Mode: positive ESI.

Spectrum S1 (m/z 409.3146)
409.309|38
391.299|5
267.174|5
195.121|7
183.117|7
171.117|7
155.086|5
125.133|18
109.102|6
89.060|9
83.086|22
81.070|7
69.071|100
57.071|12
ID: By mass alone: 171.117 C13H15+, 155.086 C12H11+, 125.133 C9H17+, 109.102 C8H13+, 89.060 C4H9O2+, 83.086 C6H11+, 81.070 C6H9+, 69.071 C5H9+, 57.071 C4H9+. Ranked ion formulas (unconfirmed): C21H45O7+ 0.30. Retention 376 s.

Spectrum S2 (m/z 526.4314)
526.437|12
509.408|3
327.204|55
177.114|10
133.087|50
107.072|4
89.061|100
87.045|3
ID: Likely formula C27H56O8 ([M+NH4]+, ion C27H60NO8+). Retention 378 s.

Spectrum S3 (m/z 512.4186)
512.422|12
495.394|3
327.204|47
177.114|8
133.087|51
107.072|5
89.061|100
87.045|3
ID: Likely formula C26H54O8 ([M+NH4]+, ion C26H58NO8+). Retention 390 s.

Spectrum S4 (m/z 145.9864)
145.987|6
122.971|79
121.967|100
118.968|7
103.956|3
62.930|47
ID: Reads as inorganic or metal-containing ion. Estimated probability 0.80. Retention 398 s.

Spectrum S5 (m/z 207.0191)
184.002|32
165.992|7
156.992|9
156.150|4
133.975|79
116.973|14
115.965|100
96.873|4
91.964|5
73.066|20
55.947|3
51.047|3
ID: Reads as inorganic or metal-containing ion. Estimated probability 0.80. Retention 406 s.

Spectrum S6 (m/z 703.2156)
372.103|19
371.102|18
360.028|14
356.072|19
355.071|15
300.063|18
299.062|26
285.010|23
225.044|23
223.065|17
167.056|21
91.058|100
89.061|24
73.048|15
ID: Reads as siloxane background ion. A better scan would help confirm this. Estimated probability 0.93. Retention 421 s.

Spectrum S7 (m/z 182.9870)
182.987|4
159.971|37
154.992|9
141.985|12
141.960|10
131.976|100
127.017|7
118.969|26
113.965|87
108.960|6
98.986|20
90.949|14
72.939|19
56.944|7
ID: Reads as inorganic or metal-containing ion. Estimated probability 0.80. Retention 427 s.

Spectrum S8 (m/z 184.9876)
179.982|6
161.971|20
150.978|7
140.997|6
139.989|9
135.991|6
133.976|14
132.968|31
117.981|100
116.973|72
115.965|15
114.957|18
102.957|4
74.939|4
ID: Reads as inorganic or metal-containing ion. Estimated probability 0.80. Retention 428 s.

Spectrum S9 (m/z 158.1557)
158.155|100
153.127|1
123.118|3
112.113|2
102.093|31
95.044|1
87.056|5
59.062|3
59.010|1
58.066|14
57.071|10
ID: Mass differences fit C4H8 to 102.093. By mass alone: 112.113 C7H14N+, 102.093 C5H12NO+. Retention 428 s.

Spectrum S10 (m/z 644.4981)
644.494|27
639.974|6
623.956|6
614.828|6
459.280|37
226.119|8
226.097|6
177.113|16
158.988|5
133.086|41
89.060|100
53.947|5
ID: Likely formula C32H66O11 ([M+NH4]+, ion C32H70NO11+). Likely class: Organooxygen compounds. Estimated probability 0.87. Retention 431 s.
Annotated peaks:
  89.060: C4H9O2+
  133.086: C6H13O3+
  177.113: C8H17O4+
  459.280: C20H43O11+
  644.494: C32H70NO11+ precursor
Possible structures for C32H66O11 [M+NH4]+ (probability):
  CCCCCCCCCCCCOCCOCCOCCOCCOCCOCCOCCOCCOCCOCCO, p=0.37
  CC(C)CC(C)CC(CC(C)C)OCCOCCOCCOCCOCCOCCOCCOCCOCCOCCO, p=0.06
  CCCCCCCCCCC(C)OCCOCCOCCOCCOCCOCCOCCOCCOCCOCCO (in silico), p=0.04
  other, p=0.53

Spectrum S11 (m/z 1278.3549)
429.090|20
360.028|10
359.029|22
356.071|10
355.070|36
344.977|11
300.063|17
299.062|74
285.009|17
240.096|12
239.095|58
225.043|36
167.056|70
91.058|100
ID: Reads as siloxane background ion. Estimated probability 0.95. Retention 436 s.

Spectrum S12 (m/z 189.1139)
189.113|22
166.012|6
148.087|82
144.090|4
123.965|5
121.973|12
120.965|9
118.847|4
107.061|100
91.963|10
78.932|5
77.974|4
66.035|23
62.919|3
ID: Ion formula C10H13N4+; adduct and structure open. A better scan would help confirm this. Estimated probability 0.96. Retention 447 s.
Annotated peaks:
  66.035: C4H4N+
  107.061: C6H7N2+ (C4H6N2 lost)
  148.087: C8H10N3+ (C2H3N lost)
  189.113: C10H13N4+ precursor

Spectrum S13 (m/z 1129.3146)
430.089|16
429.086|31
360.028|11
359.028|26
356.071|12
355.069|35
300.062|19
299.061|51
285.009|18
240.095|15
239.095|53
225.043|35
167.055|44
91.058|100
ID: Reads as siloxane background ion. Estimated probability 0.95. Retention 476 s.

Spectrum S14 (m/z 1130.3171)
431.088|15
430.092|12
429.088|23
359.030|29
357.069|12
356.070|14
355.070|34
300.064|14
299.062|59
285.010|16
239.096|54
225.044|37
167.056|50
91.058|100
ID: Reads as siloxane background ion. Estimated probability 0.95. Retention 484 s.

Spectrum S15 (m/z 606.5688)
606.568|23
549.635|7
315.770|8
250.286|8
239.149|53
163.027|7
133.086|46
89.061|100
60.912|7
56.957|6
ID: Tentative composition C35H76NO6+. Estimated probability 0.67. Retention 490 s.
Annotated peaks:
  239.149: C10H23O6+
  606.568: C35H76NO6+ precursor
Possible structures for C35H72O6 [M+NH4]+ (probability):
  CCCCCCCCCCCCCCCCCCCCCCCCCOCCOCCOCCOCCOCCO (in silico), p=0.17
  other, p=0.83

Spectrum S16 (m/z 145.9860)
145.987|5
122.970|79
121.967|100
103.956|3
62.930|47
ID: Reads as inorganic or metal-containing ion. Estimated probability 0.80. Retention 490 s.

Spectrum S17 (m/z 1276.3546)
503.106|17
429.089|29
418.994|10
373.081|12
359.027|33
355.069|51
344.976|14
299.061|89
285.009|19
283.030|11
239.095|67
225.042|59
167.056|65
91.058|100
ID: Reads as siloxane background ion. Estimated probability 0.95. Retention 497 s.

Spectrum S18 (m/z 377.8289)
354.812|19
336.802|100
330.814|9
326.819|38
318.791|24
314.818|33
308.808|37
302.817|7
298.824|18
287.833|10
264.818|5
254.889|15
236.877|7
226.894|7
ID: Reads as inorganic or metal-containing ion. Estimated probability 0.80. Retention 513 s.

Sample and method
Organism: Solanum tuberosum
Acquired on: Orbitrap
Study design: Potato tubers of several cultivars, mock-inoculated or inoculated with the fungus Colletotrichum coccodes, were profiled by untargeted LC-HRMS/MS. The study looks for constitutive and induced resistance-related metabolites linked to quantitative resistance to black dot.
Extract: methanol with 1% acetic acid
Material: tuber skin (periderm)
Tags: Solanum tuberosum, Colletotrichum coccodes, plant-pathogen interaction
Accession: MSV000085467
